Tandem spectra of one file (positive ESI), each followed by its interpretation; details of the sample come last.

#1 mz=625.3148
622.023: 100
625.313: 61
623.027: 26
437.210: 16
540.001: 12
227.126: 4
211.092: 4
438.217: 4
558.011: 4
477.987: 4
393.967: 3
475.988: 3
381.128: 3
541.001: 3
Best ion formula, uncertain: C30H50NaO12+. A better scan would help confirm this. Much of the strong signal is not assigned to this ion. Retention 5.8 min.

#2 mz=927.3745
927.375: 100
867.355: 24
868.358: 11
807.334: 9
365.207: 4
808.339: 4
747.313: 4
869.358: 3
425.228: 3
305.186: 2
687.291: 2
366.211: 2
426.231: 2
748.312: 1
Mass differences fit C2H4O2 to 867.355, C6H12O6 to 747.313. Retention 5.9 min.

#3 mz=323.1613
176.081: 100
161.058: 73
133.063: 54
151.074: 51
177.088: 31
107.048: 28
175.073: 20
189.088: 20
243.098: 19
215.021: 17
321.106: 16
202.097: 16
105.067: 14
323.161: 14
Formula candidates: C19H24NaO3+, score 0.08. Retention 5.9 min.

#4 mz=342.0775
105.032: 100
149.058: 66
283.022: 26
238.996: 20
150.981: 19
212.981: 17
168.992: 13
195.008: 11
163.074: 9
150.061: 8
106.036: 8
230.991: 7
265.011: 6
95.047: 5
Reads as calcium adduct ion (CaC17H19N2OCl+). (p = 0.55). Retention 6.0 min.

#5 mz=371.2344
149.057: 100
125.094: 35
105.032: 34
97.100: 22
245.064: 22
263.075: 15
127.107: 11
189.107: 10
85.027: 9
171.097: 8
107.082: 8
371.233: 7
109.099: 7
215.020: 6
By mass alone: 97.100 C7H13+. Retention 6.2 min.

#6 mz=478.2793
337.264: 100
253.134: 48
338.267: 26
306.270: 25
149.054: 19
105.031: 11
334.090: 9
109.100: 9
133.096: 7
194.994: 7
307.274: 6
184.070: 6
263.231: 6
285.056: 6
Mass differences fit C2H8NO4P to 337.264. By mass alone: 133.096 C5H13N2O2+. Retention 6.3 min.

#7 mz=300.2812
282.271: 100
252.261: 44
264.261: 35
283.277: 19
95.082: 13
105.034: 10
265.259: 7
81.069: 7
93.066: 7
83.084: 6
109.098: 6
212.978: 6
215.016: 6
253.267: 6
Mass differences fit H2O to 282.271, 2 H2O to 264.261. By mass alone: 83.084 C6H11+. Retention 6.3 min.

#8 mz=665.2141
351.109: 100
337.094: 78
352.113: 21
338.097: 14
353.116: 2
Formula candidates: C31H37O16+, score 0.09. Retention 6.4 min.

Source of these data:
Organism or sample type: Homo sapiens
Instrument: maXis
Preparation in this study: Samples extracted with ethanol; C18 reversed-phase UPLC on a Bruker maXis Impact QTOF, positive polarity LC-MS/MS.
Method: C18 RP-UPLC maXis Impact positive mode
Material: feces
Clinical group: healthy late preterm infant
